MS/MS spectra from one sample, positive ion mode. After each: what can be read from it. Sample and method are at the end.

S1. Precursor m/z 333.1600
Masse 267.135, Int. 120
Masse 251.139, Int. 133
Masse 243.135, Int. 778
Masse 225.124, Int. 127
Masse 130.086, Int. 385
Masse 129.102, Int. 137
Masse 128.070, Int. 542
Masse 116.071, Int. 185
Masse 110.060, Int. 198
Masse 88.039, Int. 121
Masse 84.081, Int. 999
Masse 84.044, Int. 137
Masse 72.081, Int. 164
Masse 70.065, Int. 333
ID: Low-mass fragments fit 130.086 C6H12NO2+, 128.070 C6H10NO2+, 116.071 C5H10NO2+, 110.060 C6H8NO+, 88.039 C3H6NO2+, 84.081 C5H10N+, 84.044 C4H6NO+, 72.081 C4H10N+, 70.065 C4H8N+. Retention 20 s.

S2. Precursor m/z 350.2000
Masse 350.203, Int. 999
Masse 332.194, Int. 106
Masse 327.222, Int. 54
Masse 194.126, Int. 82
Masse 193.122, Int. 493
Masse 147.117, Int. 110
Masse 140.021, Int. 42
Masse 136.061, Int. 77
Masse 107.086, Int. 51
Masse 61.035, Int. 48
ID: Low-mass fragments fit 147.117 C11H15+, 107.086 C8H11+. Retention 186 s.

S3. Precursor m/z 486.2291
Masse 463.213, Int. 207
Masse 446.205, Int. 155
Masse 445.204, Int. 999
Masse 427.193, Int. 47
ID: Formula candidates: C18H36N3O12+ (58% of fragment height). Retention 326 s.

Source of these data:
Organism or sample type: Rattus
Instrument: Q Exactive
Preparation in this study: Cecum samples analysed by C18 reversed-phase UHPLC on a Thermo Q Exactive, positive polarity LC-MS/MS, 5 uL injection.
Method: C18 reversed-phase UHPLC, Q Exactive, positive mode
Material: cecum
Data set: SEED - Rat Cecum
Tags: SEED, CMI, rat, cecum
MassIVE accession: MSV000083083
